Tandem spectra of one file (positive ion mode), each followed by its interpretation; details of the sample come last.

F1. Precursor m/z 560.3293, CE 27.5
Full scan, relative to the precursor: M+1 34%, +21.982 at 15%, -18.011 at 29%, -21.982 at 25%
91.952 [128]
104.107 [620] <C5H14NO+>
121.141 [60]
184.074 [999]
368.780 [65]
501.255 [92]
542.317 [82]
Annotation?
Best ion formula, uncertain: C26H52NNaO8P+. This ion alone may not settle the call. Retention time: 1.8 min.

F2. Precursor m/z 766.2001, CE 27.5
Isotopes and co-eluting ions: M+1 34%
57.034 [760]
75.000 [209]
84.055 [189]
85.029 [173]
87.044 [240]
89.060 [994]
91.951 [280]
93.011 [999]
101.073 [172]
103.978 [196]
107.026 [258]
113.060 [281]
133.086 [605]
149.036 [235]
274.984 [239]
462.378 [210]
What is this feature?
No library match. Formula: undetermined. By mass alone: 89.060 C4H9O2+, 87.044 C4H7O2+, 85.029 C4H5O2+, 57.034 C3H5O+. Possible markers: 89.060 (polyethylene glycol unit). Retention time: 2.0 min.

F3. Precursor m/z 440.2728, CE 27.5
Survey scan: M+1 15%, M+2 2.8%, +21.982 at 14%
60.081 [21]
86.097 [85] <C5H12N+>
91.949 [28]
91.954 [22]
104.107 [715] <C5H14NO+>
125.001 [20]
184.074 [999] <C5H15NO4P+>
257.213 [26]
258.111 [24]
422.267 [81] <C20H41NO6P+ loss of H2O>
440.277 [93] <C20H43NO7P+ precursor>
Annotation?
The ion is C20H43NO7P+. Retention time: 1.8 min.

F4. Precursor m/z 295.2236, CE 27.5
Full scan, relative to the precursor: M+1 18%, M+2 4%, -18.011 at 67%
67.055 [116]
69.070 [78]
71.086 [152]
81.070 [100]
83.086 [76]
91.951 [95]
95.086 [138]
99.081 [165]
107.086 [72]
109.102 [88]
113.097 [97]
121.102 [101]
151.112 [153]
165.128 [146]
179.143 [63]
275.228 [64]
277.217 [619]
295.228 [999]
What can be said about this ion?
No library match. Formula: undetermined. By mass alone: 95.086 C7H11+, 83.086 C6H11+, 81.070 C6H9+, 71.086 C5H11+, 69.070 C5H9+, 67.055 C5H7+. Retention time: 1.9 min.

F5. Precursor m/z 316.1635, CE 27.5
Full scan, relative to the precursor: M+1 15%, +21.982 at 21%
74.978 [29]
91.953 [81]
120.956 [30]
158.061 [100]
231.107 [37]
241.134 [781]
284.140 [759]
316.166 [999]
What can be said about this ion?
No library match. Formula candidates: C17H22N3O3+ (score 0.12, explains 72%). Retention time: 1.8 min.

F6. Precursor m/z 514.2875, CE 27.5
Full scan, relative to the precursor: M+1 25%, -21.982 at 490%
86.097 [143] <C5H12N+>
91.949 [63]
91.954 [115]
103.982 [50]
104.107 [999] <C5H14NO+>
146.983 [185] <C2H5NaO4P+>
153.869 [52]
184.074 [612]
309.243 [111]
455.219 [618] <C21H37NaO7P+ loss of C3H9N>
What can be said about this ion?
Tentatively the lipid LPC 16:2 (C24H46NO7P, [M+Na]+). Retention time: 2.1 min.

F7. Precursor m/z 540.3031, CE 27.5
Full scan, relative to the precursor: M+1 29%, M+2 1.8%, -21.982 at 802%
86.097 [189] <C5H12N+>
104.107 [999] <C5H14NO+>
146.982 [276] <C2H5NaO4P+>
335.259 [66]
357.241 [34]
437.207 [22]
481.234 [919] <C23H39NaO7P+ loss of C3H9N>
540.307 [42] <C26H48NNaO7P+ precursor>
Annotation?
Likely formula C26H48NO7P ([M+Na]+, ion C26H48NNaO7P+). Class: Glycerophospholipids. Retention time: 2.3 min.

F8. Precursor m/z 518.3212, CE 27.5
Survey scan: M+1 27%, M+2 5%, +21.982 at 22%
86.097 [38]
104.107 [38]
184.074 [999] <C5H15NO4P+>
Which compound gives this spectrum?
Likely the lipid LPC 18:3 (C26H48NO7P, [M+H]+). This ion alone may not settle the call. Retention time: 2.2 min.

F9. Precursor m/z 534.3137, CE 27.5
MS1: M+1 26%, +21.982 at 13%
64.029 [20]
81.012 [24]
86.097 [86] <C5H12N+>
91.950 [93]
104.107 [727] <C5H14NO+>
105.144 [21]
184.074 [999] <C5H15NO4P+>
258.111 [25]
Identity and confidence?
Likely the lipid PC 18:2 (C26H48NO8P, [M+H]+). Retention time: 1.9 min.

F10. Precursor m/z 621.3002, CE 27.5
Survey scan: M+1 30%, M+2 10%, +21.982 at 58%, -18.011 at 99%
91.952 [717]
124.868 [205]
189.163 [320] <C14H21+>
244.127 [197] <C19H16+•>
257.027 [231]
269.227 [999] <C20H29+>
287.238 [708] <C20H31O+>
361.274 [754] <C23H37O3+>
Identity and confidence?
Likely the lipid LPI 20:4 (C29H49O12P, [M+H]+). A better scan would help confirm this. Retention time: 2.3 min.

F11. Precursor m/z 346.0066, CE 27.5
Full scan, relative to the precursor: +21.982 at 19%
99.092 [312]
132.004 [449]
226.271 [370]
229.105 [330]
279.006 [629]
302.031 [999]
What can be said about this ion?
Likely inorganic or metal-containing ion. A better scan would help confirm this. Retention time: 2.0 min.

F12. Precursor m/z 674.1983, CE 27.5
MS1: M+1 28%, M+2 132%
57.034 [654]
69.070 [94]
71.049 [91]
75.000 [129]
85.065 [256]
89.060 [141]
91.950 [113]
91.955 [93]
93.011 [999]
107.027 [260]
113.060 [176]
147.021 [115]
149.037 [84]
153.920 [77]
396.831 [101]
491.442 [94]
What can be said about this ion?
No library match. Formula: undetermined. By mass alone: 89.060 C4H9O2+, 69.070 C5H9+, 57.034 C3H5O+. Retention time: 1.9 min.

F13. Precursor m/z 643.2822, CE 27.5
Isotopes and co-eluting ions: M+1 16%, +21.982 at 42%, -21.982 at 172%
60.083 [94]
91.953 [206]
114.153 [94]
203.054 [104]
265.010 [253]
283.020 [999] <C6H13NaO9P+>
437.068 [112]
463.224 [474] <C23H37NaO6P+>
481.229 [142]
643.286 [194] <C29H49NaO12P+ precursor>
Best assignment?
Likely formula C29H49O12P ([M+Na]+, ion C29H49NaO12P+). Class: Glycerophospholipids. A better scan would help confirm this. Retention time: 2.3 min.

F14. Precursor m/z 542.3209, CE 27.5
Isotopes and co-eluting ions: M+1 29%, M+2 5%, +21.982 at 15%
60.081 [29]
86.097 [84] <C5H12N+>
91.952 [30]
104.107 [588] <C5H14NO+>
125.000 [28]
146.983 [28]
184.074 [999] <C5H15NO4P+>
524.314 [32]
542.323 [55] <C28H49NO7P+ precursor>
Annotation?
Likely the lipid LPC 20:5 (C28H48NO7P, [M+H]+). Retention time: 2.2 min.

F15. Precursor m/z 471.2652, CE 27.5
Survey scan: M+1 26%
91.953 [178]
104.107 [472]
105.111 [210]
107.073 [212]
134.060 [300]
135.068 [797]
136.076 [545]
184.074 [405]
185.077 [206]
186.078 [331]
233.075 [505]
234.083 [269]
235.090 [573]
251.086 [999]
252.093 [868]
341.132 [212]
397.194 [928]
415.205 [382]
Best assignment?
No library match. Formula: undetermined. Precursor loses C4H8 to 415.205. By mass alone: 104.107 C5H14NO+. Possible markers: 104.107 (choline). Retention time: 2.3 min.

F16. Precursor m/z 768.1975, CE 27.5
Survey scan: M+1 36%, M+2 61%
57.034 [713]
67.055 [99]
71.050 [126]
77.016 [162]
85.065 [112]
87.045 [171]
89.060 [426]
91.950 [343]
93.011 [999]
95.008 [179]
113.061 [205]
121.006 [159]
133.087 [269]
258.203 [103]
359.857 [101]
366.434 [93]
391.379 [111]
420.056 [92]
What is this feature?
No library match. Formula: undetermined. By mass alone: 113.061 C6H9O2+, 89.060 C4H9O2+, 87.045 C4H7O2+, 67.055 C5H7+, 57.034 C3H5O+. Possible markers: 89.060 (polyethylene glycol unit). Retention time: 2.0 min.

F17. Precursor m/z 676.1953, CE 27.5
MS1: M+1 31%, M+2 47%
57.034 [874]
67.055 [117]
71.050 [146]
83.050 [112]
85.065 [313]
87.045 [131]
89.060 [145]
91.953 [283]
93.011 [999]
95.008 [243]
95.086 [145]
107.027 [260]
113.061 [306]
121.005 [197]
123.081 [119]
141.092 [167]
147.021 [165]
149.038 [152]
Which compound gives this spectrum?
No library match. Formula: undetermined. By mass alone: 95.086 C7H11+, 89.060 C4H9O2+, 87.045 C4H7O2+, 67.055 C5H7+, 57.034 C3H5O+. Retention time: 1.9 min.

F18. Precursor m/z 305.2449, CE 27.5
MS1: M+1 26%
91.952 [12]
123.044 [42] <C7H7O2+>
235.170 [439] <C15H23O2+ loss of C5H10>
305.248 [999] <C20H33O2+ precursor>
Annotation?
Best ion formula, uncertain: C20H33O2+. Retention time: 2.1 min.

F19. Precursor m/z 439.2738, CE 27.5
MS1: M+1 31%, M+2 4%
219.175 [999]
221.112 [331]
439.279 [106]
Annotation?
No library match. Formula candidates: C22H39N4O3S+ (score 0.17, explains 89%). Retention time: 2.1 min.

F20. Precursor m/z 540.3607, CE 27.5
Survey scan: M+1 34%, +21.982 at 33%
86.097 [76] <C5H12N+>
91.950 [69]
104.107 [944] <C5H14NO+>
184.074 [999] <C5H15NO4P+>
238.098 [48]
278.931 [47]
522.357 [109] <C26H53NO7P+ loss of H2O>
540.368 [143] <C26H55NO8P+ precursor>
What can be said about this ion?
Tentatively the lipid LPC 18:0;O (C26H54NO8P, [M+H]+). Retention time: 1.9 min.

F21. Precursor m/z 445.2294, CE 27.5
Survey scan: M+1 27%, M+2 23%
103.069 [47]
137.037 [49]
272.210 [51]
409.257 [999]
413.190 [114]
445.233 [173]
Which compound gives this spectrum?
Best ion formula, uncertain: C20H39NaO7P+. This ion alone may not settle the call. Much of the strong signal is not assigned to this ion. Retention time: 1.8 min.

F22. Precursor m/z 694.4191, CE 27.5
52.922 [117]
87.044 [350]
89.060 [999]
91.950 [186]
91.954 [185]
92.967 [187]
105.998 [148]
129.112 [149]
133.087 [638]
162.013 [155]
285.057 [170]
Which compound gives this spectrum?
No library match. Formula: undetermined. By mass alone: 89.060 C4H9O2+, 87.044 C4H7O2+. Possible markers: 89.060 (polyethylene glycol unit). The spectrum may be mixed. Retention time: 1.8 min.

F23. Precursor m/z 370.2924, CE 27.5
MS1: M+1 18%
60.081 [137] <C3H10N+>
71.049 [27]
85.029 [999] <C4H5O2+>
91.951 [144]
109.101 [31]
144.103 [36]
191.180 [66] <C14H23+>
209.191 [45] <C14H25O+>
311.222 [102] <C18H31O4+ loss of C3H9N>
329.173 [39]
370.297 [549] <C21H40NO4+ precursor>
What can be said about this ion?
Likely formula C21H40NO4 ([M]+, ion C21H40NO4+). Class: Fatty Acyls. Retention time: 2.0 min.

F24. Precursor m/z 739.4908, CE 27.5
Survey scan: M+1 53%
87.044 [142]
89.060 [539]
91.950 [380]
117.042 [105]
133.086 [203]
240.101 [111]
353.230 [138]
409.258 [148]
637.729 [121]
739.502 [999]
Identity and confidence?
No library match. Formula: undetermined. By mass alone: 89.060 C4H9O2+, 87.044 C4H7O2+. Possible markers: 89.060 (polyethylene glycol unit). Retention time: 2.1 min.

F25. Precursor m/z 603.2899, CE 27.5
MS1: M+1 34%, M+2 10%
91.951 [170]
98.985 [197] <H4O4P+>
119.086 [85] <C9H11+>
121.102 [135] <C9H13+>
133.101 [78] <C10H13+>
147.118 [82] <C11H15+>
155.011 [892] <C3H8O5P+>
175.149 [112] <C13H19+>
189.165 [277] <C14H21+>
199.148 [84] <C15H19+>
203.181 [207] <C15H23+>
245.227 [148] <C18H29+>
259.245 [122] <C19H31+>
269.227 [719] <C20H29+>
287.238 [999] <C20H31O+>
317.064 [156]
361.274 [309] <C23H37O3+>
441.242 [111] <C23H38O6P+>
What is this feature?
Best ion formula, uncertain: C29H48O11P+. Retention time: 2.3 min.

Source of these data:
Species: Mus musculus
Mass spectrometer: Thermo Q Exactive Orbitrap
Run details: medium: high-fat diet; treatment: dimethyl fumarate; material: blood plasma; sample source: Plasma; chromatography: Reversed phase; Thermo Acclaim C30 (150 x 2.1mm,3um)
Title: Diet modulates the protective effects of dimethyl fumarate mediated by the immunometabolic neutrophil receptor HCA2 - Lipidomics
